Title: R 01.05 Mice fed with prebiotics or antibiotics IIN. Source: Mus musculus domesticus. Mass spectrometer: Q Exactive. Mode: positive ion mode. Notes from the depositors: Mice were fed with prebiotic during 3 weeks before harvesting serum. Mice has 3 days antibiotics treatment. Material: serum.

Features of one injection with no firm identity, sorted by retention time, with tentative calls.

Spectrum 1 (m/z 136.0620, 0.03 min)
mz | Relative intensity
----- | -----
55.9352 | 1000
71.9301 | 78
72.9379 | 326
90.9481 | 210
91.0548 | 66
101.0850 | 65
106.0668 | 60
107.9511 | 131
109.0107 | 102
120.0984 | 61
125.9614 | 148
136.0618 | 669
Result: Reads as inorganic or metal-containing ion. (p = 0.80)

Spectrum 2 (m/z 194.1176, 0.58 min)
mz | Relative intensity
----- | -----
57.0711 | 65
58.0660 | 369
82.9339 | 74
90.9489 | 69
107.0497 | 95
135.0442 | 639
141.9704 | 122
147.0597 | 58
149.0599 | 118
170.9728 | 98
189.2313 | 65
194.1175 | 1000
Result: Tentatively (4-carboxyphenyl)methyl-trimethylazanium, C[N+](C)(C)Cc1ccc(C(=O)O)cc1 (C11H16NO2, [M]+). (p = 0.54).
Candidates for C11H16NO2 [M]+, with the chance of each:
(4-carboxyphenyl)methyl-trimethylazanium, C[N+](C)(C)Cc1ccc(C(=O)O)cc1 0.54
(3-carboxyphenyl)methyl-trimethylazanium, C[N+](C)(C)Cc1cccc(C(=O)O)c1 0.06
none of these 0.40
Annotated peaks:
58.0660 C3H8N+ loss of C8H8O2
107.0497 C7H7O+ loss of C4H9NO
135.0442 C8H7O2+ loss of C3H9N
149.0599 C9H9O2+ loss of C2H7N
194.1175 precursor

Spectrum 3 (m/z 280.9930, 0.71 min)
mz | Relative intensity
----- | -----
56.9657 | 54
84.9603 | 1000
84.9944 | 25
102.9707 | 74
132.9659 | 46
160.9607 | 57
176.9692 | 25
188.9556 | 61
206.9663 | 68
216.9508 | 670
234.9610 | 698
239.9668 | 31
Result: Reads as inorganic or metal-containing ion. (p = 0.80)

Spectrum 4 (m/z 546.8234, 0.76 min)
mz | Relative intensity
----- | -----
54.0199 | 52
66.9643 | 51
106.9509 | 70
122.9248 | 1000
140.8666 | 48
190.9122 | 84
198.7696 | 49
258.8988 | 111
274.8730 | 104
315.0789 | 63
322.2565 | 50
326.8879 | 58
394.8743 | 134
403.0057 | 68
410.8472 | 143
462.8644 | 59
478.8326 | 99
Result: Reads as inorganic or metal-containing ion. (p = 0.80)

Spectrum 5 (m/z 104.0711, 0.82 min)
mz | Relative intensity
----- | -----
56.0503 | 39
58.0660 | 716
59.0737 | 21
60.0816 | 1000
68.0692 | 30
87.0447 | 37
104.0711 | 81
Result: Likely formula C4H9NO2 ([M+H]+, ion C4H10NO2+). (p = 0.74).
Annotated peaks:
58.0660 C3H8N+ loss of CH2O2
60.0816 C3H10N+ loss of CO2
104.0711 precursor

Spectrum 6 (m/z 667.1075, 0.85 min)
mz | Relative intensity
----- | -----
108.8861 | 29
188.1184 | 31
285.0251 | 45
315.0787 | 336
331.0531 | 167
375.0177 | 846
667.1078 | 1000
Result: Ranked ion formulas (unconfirmed): C33H24NaO14+ (93% of fragment height).

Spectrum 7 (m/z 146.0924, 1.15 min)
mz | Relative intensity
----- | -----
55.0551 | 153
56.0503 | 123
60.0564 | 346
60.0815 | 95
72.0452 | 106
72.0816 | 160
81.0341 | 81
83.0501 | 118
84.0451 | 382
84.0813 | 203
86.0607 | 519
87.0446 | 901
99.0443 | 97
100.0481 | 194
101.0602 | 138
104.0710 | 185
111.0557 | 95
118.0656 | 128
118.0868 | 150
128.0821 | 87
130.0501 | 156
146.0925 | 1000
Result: Tentatively 4-guanidinobutanoic acid, NC(N)=NCCCC(=O)O (C5H11N3O2, [M+H]+). (p = 0.54).
Candidates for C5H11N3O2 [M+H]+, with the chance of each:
4-guanidinobutanoic acid, NC(N)=NCCCC(=O)O 0.54
4-(hydrazinylmethylideneamino)butanoic acid, NN=CNCCCC(=O)O 0.07
none of these 0.39
Annotated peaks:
55.0551 C4H7+ loss of CH5N3O2
56.0503 C3H6N+ loss of C2H6N2O2
60.0815 C3H10N+ loss of C2H2N2O2
72.0452 C3H6NO+ loss of C2H6N2O
72.0816 C4H10N+ loss of CH2N2O2
84.0451 C4H6NO+ loss of CH6N2O
86.0607 C4H8NO+ loss of CH4N2O
87.0446 C4H7O2+ loss of CH5N3
104.0710 C4H10NO2+ loss of CH2N2
111.0557 C5H7N2O+ loss of H2O + NH3
128.0821 C5H10N3O+ loss of H2O
146.0925 precursor

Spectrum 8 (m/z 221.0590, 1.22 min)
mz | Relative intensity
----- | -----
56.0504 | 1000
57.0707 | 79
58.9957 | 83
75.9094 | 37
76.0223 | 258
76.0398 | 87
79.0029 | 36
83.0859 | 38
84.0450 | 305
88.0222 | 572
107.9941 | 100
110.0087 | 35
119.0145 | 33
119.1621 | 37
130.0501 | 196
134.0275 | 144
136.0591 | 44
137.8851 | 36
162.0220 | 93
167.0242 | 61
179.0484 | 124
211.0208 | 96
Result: Likely formula C7H12N2O4S ([M+H]+, ion C7H13N2O4S+). (p = 0.75).
Candidates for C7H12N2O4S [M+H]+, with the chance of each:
CC(=O)SCC(N)C(=O)NCC(=O)O (in silico) 0.08
2-[[(2R)-2-acetamido-3-sulfanylpropanoyl]amino]acetic acid, CC(=O)NC(CS)C(=O)NCC(=O)O 0.07
NC(CCSC=O)C(=O)NCC(=O)O (in silico) 0.06
none of these 0.79
Annotated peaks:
56.0504 C3H6N+ loss of C4H7NO4S
57.0707 C4H9+ loss of C3H4N2O4S
58.9957 C2H3S+ loss of C5H10N2O4
76.0223 C2H6NS+ loss of C5H7NO4
76.0398 C2H6NO2+ loss of C5H7NO2S
84.0450 C4H6NO+ loss of C3H7NO3S
88.0222 C3H6NS+ loss of C4H7NO4
130.0501 C5H8NO3+ loss of C2H5NOS
134.0275 C4H8NO2S+ loss of C3H5NO2
162.0220 C5H8NO3S+ loss of C2H5NO
179.0484 C5H11N2O3S+ loss of C2H2O

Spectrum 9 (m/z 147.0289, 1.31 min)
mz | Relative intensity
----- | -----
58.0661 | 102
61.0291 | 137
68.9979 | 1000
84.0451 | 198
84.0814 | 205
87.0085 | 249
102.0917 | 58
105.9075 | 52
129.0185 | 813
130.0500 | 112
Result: Precursor loses H2O to 129.0185, C2H4O2 to 87.0085, C3H2O3 to 61.0291. By mass alone: 87.0085 C3H3O3+, 84.0451 C4H6NO+, 61.0291 C2H5O2+.

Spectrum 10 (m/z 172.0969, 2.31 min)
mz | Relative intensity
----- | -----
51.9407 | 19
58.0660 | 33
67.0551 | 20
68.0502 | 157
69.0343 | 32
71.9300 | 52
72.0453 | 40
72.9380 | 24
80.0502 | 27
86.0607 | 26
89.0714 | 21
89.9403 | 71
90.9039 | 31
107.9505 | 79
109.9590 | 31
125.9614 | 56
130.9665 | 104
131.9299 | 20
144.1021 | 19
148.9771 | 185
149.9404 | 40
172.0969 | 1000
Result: Best ion formula, uncertain: C8H14NO3+. This spectrum alone may not be enough to confirm it.

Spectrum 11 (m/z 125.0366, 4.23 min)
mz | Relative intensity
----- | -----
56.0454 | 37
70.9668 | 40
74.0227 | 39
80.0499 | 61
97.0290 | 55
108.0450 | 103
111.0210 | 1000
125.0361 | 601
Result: Tentatively Dimethyl methylphosphonate, COP(C)(=O)OC (C3H9O3P, [M+H]+). (p = 0.58).
Candidates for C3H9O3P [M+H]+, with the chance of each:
Dimethyl methylphosphonate, COP(C)(=O)OC 0.58
none of these 0.42
Annotated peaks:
111.0210 C2H8O3P+ loss of CH2
125.0361 precursor

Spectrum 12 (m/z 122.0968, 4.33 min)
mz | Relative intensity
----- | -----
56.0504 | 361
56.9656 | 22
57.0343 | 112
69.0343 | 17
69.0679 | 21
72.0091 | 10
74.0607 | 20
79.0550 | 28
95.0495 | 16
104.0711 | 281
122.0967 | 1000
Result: Tentatively Phenethylamine, NCCc1ccccc1 (C8H11N, [M+H]+).

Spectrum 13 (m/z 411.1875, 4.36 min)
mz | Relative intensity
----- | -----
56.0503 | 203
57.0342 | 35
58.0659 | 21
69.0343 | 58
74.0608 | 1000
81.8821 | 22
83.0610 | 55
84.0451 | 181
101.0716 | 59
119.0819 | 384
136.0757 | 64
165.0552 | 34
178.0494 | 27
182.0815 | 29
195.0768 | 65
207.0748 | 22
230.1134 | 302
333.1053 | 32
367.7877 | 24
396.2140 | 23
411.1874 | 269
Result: [M+H]+ of C18H26N4O7; a weak lead is Thr-Gln-Tyr, CC(O)C(N)C(=O)NC(CCC(N)=O)C(=O)NC(Cc1ccc(O)cc1)C(=O)O or something close to it. Likely class: Polypeptides. (p = 0.63).
Candidates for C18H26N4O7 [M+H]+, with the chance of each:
Thr-Gln-Tyr, CC(O)C(N)C(=O)NC(CCC(N)=O)C(=O)NC(Cc1ccc(O)cc1)C(=O)O 0.63
none of these 0.37
Annotated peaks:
56.0503 C3H6N+
69.0343 C4H5O+
74.0608 C3H8NO+
83.0610 C4H7N2+
84.0451 C4H6NO+
101.0716 C4H9N2O+
119.0819 C4H11N2O2+
136.0757 C8H10NO+
195.0768 C9H11N2O3+
230.1134 C9H16N3O4+ loss of C9H11NO3
411.1874 precursor

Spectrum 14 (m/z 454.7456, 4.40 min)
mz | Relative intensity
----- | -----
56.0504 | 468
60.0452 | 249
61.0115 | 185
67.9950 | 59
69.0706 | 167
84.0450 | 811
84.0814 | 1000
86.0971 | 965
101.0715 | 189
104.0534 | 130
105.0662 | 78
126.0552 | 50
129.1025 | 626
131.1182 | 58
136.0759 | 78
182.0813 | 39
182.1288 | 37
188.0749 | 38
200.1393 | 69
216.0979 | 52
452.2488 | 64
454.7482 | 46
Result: By mass alone: 105.0662 C3H9N2O2+, 101.0715 C4H9N2O+, 86.0971 C5H12N+, 84.0814 C5H10N+, 84.0450 C4H6NO+, 69.0706 C5H9+, 60.0452 C2H6NO+, 56.0504 C3H6N+.

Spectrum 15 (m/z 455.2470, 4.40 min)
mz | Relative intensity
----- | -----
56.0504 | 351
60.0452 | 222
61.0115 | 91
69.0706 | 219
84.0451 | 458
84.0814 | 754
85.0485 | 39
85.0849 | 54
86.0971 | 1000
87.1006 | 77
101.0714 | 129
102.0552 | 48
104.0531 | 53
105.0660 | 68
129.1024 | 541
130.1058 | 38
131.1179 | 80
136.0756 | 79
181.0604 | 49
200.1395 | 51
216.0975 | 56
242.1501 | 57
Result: By mass alone: 105.0660 C3H9N2O2+, 101.0714 C4H9N2O+, 86.0971 C5H12N+, 84.0814 C5H10N+, 84.0451 C4H6NO+, 69.0706 C5H9+, 60.0452 C2H6NO+, 56.0504 C3H6N+. Ranked ion formulas (unconfirmed): C25H35N4O2S+ (88% of fragment height).

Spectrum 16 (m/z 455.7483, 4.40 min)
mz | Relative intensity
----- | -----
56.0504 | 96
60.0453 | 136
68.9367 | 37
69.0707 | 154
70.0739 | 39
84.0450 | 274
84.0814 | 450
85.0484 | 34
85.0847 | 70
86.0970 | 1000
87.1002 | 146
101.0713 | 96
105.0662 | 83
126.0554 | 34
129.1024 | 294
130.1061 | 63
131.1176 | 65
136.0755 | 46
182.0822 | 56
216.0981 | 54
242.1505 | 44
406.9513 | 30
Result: By mass alone: 105.0662 C3H9N2O2+, 101.0713 C4H9N2O+, 86.0970 C5H12N+, 84.0814 C5H10N+, 84.0450 C4H6NO+, 69.0707 C5H9+, 60.0453 C2H6NO+, 56.0504 C3H6N+.

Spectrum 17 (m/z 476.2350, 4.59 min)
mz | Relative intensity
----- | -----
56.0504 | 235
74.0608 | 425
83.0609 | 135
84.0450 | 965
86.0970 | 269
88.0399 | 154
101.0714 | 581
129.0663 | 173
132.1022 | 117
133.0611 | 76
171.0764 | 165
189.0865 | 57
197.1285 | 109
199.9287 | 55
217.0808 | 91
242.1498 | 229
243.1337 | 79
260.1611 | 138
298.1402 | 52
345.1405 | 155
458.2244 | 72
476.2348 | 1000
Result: By mass alone: 171.0764 C7H11N2O3+, 129.0663 C5H9N2O2+, 101.0714 C4H9N2O+, 88.0399 C3H6NO2+, 86.0970 C5H12N+, 84.0450 C4H6NO+, 83.0609 C4H7N2+, 74.0608 C3H8NO+, 56.0504 C3H6N+.

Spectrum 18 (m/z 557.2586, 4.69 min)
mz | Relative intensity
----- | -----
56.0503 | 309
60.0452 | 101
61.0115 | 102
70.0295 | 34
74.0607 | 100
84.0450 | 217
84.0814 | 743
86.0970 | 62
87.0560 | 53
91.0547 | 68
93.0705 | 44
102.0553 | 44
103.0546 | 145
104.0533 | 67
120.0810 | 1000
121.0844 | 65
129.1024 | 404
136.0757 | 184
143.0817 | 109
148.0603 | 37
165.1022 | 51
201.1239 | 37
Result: By mass alone: 143.0817 C6H11N2O2+, 120.0810 C8H10N+, 103.0546 C8H7+, 91.0547 C7H7+, 87.0560 C3H7N2O+, 86.0970 C5H12N+, 84.0814 C5H10N+, 84.0450 C4H6NO+, 74.0607 C3H8NO+, 60.0452 C2H6NO+, 56.0503 C3H6N+.

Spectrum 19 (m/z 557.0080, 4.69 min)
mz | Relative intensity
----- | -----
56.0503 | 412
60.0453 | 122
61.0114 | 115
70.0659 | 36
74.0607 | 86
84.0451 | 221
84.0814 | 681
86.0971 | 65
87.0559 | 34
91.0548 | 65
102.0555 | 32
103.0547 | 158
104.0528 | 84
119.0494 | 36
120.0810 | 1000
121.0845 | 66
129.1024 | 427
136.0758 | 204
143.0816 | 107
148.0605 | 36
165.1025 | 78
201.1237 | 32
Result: By mass alone: 143.0816 C6H11N2O2+, 120.0810 C8H10N+, 103.0547 C8H7+, 91.0548 C7H7+, 86.0971 C5H12N+, 84.0814 C5H10N+, 84.0451 C4H6NO+, 74.0607 C3H8NO+, 60.0453 C2H6NO+, 56.0503 C3H6N+.

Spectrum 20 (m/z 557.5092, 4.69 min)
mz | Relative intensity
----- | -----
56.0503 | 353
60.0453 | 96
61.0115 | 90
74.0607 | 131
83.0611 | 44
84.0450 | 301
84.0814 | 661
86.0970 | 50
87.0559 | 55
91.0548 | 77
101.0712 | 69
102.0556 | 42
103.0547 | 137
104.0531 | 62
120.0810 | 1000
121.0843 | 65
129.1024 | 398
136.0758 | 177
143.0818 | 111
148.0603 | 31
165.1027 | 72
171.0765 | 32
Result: By mass alone: 143.0818 C6H11N2O2+, 120.0810 C8H10N+, 103.0547 C8H7+, 101.0712 C4H9N2O+, 91.0548 C7H7+, 87.0559 C3H7N2O+, 84.0814 C5H10N+, 84.0450 C4H6NO+, 74.0607 C3H8NO+, 60.0453 C2H6NO+, 56.0503 C3H6N+.

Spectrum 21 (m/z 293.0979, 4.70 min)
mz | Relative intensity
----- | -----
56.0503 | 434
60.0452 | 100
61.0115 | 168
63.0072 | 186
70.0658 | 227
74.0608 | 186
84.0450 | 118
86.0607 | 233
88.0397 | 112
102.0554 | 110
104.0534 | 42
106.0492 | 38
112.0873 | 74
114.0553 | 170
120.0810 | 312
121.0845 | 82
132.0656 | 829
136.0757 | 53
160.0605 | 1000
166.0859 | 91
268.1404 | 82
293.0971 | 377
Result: Likely EDTA, O=C(O)CN(CCN(CC(=O)O)CC(=O)O)CC(=O)O (C10H16N2O8, [M+H]+). (p = 0.89).
Candidates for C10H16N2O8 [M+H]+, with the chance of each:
EDTA, O=C(O)CN(CCN(CC(=O)O)CC(=O)O)CC(=O)O 0.89
none of these 0.11
Annotated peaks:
56.0503 C3H6N+
60.0452 C2H6NO+
63.0072 CH3O3+
70.0658 C4H8N+
74.0608 C3H8NO+
84.0450 C4H6NO+
86.0607 C4H8NO+
88.0397 C3H6NO2+
102.0554 C4H8NO2+ loss of C6H9NO6
114.0553 C5H8NO2+ loss of C5H9NO6
120.0810 C8H10N+ loss of C2H7NO8
132.0656 C5H10NO3+ loss of C5H7NO5
136.0757 C8H10NO+ loss of C2H7NO7
160.0605 C6H10NO4+ loss of C4H7NO4
293.0971 precursor

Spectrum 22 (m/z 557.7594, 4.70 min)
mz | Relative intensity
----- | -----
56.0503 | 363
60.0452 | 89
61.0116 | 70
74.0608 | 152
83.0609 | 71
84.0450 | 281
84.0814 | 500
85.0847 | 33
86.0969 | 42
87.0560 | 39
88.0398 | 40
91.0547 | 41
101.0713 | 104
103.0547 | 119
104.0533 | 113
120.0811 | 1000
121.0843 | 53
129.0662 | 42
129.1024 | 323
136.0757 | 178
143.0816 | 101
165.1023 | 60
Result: By mass alone: 143.0816 C6H11N2O2+, 120.0811 C8H10N+, 103.0547 C8H7+, 101.0713 C4H9N2O+, 84.0814 C5H10N+, 84.0450 C4H6NO+, 83.0609 C4H7N2+, 74.0608 C3H8NO+, 60.0452 C2H6NO+, 56.0503 C3H6N+.
